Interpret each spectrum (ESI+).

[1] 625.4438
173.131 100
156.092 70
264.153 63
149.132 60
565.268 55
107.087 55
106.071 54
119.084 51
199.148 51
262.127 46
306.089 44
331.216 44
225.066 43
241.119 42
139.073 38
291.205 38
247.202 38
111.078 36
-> Low-mass fragments fit 149.132 C11H17+. No confident formula. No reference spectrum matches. Observed at 14.0 min.

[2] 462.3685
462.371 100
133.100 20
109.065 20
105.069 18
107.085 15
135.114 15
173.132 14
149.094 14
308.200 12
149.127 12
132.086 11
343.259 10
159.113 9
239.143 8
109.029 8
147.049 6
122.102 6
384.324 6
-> Low-mass fragments fit 173.132 C13H17+, 149.127 C6H17N2O2+, 133.100 C10H13+, 109.029 C6H5O2+, 105.069 C8H9+. No confident formula. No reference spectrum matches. Observed at 14.0 min.

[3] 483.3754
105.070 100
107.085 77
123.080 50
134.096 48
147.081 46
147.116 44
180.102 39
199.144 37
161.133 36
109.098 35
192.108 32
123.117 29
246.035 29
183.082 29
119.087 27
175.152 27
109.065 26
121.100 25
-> Low-mass fragments fit 161.133 C12H17+, 134.096 C9H12N+, 123.117 C9H15+, 107.085 C8H11+, 105.070 C8H9+. No confident formula. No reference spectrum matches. Observed at 14.0 min.

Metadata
Sample origin: Oldenlandia diffusa
Acquired on: 6545 Q-TOF LC/MS
Preparation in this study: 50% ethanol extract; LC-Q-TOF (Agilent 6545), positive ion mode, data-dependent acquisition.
Material: herbal medicine (traditional Chinese medicine) extract
Extract: 50% ethanol
Data set: TCM BHSSC 50% EtOH extract Positive ion data
